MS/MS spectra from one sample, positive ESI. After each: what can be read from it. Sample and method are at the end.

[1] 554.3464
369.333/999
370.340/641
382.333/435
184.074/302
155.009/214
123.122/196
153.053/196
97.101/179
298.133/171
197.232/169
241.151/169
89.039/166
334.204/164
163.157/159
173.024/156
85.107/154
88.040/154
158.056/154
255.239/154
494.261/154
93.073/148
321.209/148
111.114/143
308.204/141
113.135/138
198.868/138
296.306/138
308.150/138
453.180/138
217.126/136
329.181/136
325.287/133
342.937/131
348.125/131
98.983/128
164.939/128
Best ion formula, uncertain: C26H53NO9P+. A better scan would help confirm this. tR 8.1 min.

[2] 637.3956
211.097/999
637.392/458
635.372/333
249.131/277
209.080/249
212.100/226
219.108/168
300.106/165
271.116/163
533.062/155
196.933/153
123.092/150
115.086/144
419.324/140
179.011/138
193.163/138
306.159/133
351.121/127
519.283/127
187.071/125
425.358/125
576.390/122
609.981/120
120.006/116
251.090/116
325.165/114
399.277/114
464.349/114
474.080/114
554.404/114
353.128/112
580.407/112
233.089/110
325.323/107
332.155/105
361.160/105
Fragments with one fitting formula: 123.092 C7H11N2+, 115.086 C5H11N2O+. No confident formula. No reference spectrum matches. tR 9.4 min.

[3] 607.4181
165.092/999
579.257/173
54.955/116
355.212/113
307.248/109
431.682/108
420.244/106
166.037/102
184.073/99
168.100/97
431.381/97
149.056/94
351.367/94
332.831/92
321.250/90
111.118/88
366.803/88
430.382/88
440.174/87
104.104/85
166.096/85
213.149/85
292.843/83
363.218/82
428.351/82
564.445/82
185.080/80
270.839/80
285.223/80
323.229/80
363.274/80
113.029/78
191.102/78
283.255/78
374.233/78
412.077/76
Best ion formula, uncertain: C35H59O8+. (p = 0.89). tR 8.2 min.
Peaks:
165.092 C10H13O2+
185.080 C9H13O4+
213.149 C12H21O3+
285.223 C20H29O+
307.248 C16H35O5+
355.212 C19H31O6+
363.218 C21H31O5+
363.274 C19H39O6+

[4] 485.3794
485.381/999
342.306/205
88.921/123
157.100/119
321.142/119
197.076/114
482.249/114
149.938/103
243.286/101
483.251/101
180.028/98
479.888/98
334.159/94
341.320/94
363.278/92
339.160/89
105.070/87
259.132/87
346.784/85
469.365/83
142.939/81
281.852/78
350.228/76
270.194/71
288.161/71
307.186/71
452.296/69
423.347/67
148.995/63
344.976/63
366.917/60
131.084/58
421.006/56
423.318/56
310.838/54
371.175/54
Fragments with one fitting formula: 157.100 C12H13+, 105.070 C8H9+. No confident formula. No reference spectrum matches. tR 9.3 min.

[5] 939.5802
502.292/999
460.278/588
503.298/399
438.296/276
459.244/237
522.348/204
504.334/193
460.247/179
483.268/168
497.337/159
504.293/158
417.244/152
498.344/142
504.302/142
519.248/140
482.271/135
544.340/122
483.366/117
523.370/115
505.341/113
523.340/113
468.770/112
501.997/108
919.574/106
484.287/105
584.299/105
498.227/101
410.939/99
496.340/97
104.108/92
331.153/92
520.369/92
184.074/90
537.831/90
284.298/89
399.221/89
Neutral losses: HF to 919.574. Fragments with one fitting formula: 104.108 C5H14NO+. No confident formula. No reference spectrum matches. tR 7.0 min.

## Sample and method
Sample origin: Mus musculus
Instrument: maXis
Study design: Metabolomes of organs from germ-free and specific pathogen free female mice were profiled to see how the microbiota shapes the chemistry of many body sites. Tissues were extracted with ethanol-water or methanol-water, with blanks and pooled mixes included.
Sample metadata: health: healthy; genotype: germ free; method: extraction methanol-water (1:1); C18 positive ESI; sex: female; extract: methanol-water (1:1)
Study: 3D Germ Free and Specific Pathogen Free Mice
